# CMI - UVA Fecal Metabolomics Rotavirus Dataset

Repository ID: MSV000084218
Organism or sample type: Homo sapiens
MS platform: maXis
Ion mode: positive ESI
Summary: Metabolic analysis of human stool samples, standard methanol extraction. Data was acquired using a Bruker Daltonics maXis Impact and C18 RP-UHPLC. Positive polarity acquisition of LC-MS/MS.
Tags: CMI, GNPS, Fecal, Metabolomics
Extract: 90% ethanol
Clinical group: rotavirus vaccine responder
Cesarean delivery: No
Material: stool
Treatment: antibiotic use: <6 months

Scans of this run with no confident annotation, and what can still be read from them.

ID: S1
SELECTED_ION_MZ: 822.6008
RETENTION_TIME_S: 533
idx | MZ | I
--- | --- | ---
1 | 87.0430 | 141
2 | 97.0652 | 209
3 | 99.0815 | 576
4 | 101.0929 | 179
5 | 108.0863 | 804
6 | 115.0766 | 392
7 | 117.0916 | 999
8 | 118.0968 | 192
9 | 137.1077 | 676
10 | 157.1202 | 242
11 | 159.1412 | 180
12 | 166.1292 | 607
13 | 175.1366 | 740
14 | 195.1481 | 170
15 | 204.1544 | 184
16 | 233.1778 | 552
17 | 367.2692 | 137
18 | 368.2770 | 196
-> Small ions: 137.1077 C8H13N2+, 117.0916 C6H13O2+, 99.0815 C6H11O+.

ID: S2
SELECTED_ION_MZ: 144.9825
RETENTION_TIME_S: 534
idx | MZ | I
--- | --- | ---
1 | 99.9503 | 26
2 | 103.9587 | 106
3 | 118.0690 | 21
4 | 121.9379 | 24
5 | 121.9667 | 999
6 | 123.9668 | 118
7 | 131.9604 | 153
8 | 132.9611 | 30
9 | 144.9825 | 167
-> Reads as inorganic or metal-containing ion.

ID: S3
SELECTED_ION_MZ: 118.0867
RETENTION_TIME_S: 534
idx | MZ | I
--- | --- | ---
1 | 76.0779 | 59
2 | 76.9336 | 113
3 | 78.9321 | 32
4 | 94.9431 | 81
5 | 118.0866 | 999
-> Ion formula probably C5H12NO2+.

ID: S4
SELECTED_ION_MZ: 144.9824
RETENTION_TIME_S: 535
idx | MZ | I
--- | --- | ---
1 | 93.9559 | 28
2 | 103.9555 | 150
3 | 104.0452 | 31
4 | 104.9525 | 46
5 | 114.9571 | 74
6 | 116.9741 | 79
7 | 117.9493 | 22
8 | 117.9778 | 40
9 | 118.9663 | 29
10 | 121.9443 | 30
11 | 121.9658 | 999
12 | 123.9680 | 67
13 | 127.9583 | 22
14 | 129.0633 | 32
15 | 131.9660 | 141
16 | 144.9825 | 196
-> Reads as inorganic or metal-containing ion.

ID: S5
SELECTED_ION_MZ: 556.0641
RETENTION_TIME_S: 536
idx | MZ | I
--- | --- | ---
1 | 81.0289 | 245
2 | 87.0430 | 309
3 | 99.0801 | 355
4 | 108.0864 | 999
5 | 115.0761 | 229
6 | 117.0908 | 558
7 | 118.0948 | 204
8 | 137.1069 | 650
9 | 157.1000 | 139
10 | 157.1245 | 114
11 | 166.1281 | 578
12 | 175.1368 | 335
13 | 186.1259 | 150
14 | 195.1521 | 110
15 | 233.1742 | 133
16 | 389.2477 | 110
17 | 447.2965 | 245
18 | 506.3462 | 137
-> Small ions: 137.1069 C8H13N2+, 115.0761 C6H11O2+.

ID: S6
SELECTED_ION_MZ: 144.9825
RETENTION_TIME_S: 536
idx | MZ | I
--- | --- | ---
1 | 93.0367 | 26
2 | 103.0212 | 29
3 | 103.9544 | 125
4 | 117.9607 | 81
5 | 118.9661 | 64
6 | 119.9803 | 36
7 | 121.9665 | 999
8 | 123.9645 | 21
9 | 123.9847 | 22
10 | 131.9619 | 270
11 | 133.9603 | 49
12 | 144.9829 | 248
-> Reads as inorganic or metal-containing ion.

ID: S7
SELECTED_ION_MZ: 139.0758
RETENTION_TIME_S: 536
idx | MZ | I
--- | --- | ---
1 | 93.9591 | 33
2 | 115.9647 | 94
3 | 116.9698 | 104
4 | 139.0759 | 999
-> Ion C8H11O2+, likely [M+H]+ of C8H10O2; structure open.

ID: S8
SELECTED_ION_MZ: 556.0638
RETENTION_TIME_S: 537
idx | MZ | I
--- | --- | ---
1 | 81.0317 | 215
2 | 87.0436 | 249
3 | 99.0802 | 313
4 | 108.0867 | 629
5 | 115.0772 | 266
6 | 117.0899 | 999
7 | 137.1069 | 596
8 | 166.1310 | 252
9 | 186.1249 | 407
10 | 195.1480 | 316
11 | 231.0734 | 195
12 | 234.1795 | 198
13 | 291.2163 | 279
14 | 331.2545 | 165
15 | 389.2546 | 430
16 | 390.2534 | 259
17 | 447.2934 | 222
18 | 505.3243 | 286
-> Small ions: 137.1069 C8H13N2+, 87.0436 C4H7O2+.

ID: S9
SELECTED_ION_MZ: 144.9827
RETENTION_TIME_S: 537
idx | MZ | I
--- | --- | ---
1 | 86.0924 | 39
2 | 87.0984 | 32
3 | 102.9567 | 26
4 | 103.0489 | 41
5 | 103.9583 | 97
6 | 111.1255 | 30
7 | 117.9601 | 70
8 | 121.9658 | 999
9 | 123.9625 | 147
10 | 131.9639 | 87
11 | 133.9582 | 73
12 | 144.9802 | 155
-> Reads as inorganic or metal-containing ion.

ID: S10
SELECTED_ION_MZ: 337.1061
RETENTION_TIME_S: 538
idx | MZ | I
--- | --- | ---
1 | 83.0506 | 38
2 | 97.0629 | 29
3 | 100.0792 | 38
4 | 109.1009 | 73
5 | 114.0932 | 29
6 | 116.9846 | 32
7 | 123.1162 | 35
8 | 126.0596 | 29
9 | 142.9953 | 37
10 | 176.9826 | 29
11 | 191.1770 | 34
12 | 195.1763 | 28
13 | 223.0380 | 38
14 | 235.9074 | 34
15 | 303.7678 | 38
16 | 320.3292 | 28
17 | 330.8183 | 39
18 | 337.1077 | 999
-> Small ions: 123.1162 C9H15+, 109.1009 C8H13+.

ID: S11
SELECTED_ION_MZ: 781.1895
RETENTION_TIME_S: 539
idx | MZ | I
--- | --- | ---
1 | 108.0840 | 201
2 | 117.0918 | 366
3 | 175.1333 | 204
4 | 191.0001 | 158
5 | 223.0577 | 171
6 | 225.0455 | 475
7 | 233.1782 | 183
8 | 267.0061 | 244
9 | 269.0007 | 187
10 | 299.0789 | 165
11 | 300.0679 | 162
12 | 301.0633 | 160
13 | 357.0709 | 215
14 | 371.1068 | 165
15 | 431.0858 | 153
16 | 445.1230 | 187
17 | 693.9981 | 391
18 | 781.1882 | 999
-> Small ions: 117.0918 C6H13O2+.

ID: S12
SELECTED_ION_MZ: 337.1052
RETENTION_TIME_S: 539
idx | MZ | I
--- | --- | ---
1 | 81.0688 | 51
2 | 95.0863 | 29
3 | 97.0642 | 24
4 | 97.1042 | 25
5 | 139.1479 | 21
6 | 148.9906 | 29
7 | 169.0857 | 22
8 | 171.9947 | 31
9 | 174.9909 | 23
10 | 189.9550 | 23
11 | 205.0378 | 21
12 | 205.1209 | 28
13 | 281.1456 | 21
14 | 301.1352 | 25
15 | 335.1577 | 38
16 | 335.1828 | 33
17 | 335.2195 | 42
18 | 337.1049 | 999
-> Ion formula probably C18H18NaO5+. A better scan would help confirm this.

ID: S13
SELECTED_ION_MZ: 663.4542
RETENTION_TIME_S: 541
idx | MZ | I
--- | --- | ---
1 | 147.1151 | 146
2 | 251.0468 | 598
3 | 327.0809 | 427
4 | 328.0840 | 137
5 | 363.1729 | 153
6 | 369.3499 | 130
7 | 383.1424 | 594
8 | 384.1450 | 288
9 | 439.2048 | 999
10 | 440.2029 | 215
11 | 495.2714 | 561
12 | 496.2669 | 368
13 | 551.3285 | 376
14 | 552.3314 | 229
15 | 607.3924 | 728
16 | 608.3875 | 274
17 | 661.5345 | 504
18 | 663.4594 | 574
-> Precursor loses C4H8 to 607.3924. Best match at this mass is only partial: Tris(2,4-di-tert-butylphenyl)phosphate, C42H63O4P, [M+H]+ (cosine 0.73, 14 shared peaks).

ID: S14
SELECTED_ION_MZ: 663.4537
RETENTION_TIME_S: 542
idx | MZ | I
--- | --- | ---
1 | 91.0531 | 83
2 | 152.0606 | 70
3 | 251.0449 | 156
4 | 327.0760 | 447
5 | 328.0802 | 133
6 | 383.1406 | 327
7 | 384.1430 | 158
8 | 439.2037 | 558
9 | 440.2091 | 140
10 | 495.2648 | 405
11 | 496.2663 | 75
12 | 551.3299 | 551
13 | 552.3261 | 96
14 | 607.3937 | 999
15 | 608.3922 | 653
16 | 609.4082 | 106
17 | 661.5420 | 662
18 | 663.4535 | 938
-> [M+H]+ of C42H63O4P; a weak lead is Tris(2,4-di-tert-butylphenyl)phosphate, CC(C)(C)c1ccc(OP(=O)(Oc2ccc(C(C)(C)C)cc2C(C)(C)C)Oc2ccc(C(C)(C)C)cc2C(C)(C)C)c(C(C)(C)C)c1 or something close to it. A better scan would help confirm this.
Structure candidates for C42H63O4P [M+H]+, most likely first: 19% Tris(2,4-di-tert-butylphenyl)phosphate, CC(C)(C)c1ccc(OP(=O)(Oc2ccc(C(C)(C)C)cc2C(C)(C)C)Oc2ccc(C(C)(C)C)cc2C(C)(C)C)c(C(C)(C)C)c1; 81% something else

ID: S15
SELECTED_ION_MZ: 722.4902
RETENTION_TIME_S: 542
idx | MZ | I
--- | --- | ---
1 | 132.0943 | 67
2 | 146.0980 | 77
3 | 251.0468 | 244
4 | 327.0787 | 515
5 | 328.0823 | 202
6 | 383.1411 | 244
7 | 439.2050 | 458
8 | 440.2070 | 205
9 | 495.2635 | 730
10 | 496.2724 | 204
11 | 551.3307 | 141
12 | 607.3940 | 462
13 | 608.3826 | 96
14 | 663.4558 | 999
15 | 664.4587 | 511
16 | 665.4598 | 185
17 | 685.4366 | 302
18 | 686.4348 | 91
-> Ion formula probably C44H69NO5P+.

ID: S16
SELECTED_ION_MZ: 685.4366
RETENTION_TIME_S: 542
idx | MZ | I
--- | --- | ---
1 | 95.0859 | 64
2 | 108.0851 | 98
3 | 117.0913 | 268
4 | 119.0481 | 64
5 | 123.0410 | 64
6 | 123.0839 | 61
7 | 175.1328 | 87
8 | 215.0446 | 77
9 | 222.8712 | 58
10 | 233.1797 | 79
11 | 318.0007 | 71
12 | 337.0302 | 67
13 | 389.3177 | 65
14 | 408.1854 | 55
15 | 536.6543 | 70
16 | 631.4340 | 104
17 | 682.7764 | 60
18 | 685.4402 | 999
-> Ion formula probably C42H63NaO4P+. Another ion of the same compound would help confirm this.

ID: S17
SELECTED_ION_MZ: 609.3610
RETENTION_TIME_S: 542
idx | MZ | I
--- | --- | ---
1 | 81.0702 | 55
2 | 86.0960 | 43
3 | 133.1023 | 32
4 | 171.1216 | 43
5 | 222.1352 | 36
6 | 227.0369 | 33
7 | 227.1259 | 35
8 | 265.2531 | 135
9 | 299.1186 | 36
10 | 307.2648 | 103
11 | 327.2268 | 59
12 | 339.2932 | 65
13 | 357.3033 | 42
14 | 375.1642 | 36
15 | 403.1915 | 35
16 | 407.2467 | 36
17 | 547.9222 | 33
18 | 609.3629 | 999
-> Small ions: 133.1023 C10H13+, 86.0960 C5H12N+, 81.0702 C6H9+. Commonly read as 86.0960 (leucine or isoleucine immonium), though other structures fit.

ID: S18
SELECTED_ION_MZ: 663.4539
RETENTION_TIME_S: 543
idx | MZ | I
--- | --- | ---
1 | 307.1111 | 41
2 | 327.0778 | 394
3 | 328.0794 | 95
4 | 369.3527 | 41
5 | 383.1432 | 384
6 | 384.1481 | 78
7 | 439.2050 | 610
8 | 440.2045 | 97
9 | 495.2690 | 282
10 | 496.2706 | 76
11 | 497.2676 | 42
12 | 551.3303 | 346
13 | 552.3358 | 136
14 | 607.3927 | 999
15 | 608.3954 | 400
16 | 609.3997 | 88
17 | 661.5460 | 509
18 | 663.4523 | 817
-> Precursor loses C4H8 to 607.3927. Likely Tris(2,4-di-tert-butylphenyl)phosphate, CC(C)(C)c1ccc(OP(=O)(Oc2ccc(C(C)(C)C)cc2C(C)(C)C)Oc2ccc(C(C)(C)C)cc2C(C)(C)C)c(C(C)(C)C)c1 (C42H63O4P, [M+H]+). Class: Organic phosphoric acids and derivatives.
Structure candidates for C42H63O4P [M+H]+, most likely first: 74% Tris(2,4-di-tert-butylphenyl)phosphate, CC(C)(C)c1ccc(OP(=O)(Oc2ccc(C(C)(C)C)cc2C(C)(C)C)Oc2ccc(C(C)(C)C)cc2C(C)(C)C)c(C(C)(C)C)c1; 26% something else

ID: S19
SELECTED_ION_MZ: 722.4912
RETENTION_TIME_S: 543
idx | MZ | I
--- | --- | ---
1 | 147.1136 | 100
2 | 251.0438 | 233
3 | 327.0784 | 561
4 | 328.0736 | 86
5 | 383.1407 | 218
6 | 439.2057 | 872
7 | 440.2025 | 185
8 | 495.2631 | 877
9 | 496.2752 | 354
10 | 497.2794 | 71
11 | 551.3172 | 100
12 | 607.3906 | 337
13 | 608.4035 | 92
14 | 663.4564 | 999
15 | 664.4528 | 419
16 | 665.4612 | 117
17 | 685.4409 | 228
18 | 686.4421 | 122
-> Ion formula probably C44H69NO5P+.

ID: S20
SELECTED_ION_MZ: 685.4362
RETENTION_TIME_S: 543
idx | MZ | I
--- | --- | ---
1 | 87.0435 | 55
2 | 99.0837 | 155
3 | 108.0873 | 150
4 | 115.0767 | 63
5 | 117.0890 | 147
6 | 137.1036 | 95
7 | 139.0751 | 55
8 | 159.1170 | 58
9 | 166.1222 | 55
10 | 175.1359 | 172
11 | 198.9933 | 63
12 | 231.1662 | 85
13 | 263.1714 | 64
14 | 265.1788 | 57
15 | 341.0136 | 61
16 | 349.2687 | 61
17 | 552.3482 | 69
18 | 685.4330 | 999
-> Ion formula probably C42H63NaO4P+. Another ion of the same compound would help confirm this.

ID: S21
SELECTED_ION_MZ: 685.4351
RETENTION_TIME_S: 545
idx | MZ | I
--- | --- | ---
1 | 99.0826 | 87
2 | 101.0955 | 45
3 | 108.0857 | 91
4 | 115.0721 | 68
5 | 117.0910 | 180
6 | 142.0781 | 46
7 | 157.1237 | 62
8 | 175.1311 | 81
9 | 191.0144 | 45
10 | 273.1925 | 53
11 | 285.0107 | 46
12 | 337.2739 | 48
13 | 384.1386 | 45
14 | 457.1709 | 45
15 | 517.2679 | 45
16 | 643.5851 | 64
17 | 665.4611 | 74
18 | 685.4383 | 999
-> Ion formula probably C42H63NaO4P+. Another ion of the same compound would help confirm this.

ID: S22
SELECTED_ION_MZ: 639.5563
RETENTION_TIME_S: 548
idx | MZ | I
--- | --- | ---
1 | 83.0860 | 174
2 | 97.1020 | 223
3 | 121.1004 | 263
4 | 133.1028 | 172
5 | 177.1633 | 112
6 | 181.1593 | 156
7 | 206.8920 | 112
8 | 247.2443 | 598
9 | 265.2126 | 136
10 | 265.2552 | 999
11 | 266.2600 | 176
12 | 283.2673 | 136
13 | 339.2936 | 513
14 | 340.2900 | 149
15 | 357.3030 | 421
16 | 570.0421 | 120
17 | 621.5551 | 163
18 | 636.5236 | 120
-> Composition C39H75O6+; not identified further. Much of the strong signal is not assigned to this ion.

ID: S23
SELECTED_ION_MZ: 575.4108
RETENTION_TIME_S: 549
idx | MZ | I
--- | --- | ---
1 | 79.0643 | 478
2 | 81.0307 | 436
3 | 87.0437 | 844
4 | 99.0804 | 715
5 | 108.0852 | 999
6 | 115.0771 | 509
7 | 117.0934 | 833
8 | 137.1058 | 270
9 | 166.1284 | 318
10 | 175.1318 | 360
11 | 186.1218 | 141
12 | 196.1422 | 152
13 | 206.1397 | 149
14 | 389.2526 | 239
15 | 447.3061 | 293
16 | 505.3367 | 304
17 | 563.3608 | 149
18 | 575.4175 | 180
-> Small ions: 87.0437 C4H7O2+.

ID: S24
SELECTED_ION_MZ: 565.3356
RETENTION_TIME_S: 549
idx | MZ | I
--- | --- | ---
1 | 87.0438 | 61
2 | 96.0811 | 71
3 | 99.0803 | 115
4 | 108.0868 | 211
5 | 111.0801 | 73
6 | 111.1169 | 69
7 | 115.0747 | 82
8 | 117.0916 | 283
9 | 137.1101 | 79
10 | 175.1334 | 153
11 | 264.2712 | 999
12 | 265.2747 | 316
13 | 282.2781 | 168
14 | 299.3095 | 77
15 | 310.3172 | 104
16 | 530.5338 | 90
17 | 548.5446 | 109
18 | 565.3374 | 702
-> Small ions: 117.0916 C6H13O2+, 111.1169 C8H15+, 96.0811 C6H10N+.

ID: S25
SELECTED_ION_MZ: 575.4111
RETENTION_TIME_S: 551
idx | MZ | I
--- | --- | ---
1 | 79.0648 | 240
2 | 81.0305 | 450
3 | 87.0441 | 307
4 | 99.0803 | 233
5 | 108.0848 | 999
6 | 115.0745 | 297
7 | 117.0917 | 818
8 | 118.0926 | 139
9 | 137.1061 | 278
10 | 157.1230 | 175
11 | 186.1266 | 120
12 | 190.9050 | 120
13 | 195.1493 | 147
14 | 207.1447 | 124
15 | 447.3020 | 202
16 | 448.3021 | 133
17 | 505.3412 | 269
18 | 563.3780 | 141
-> Small ions: 157.1230 C9H17O2+, 117.0917 C6H13O2+, 87.0441 C4H7O2+.
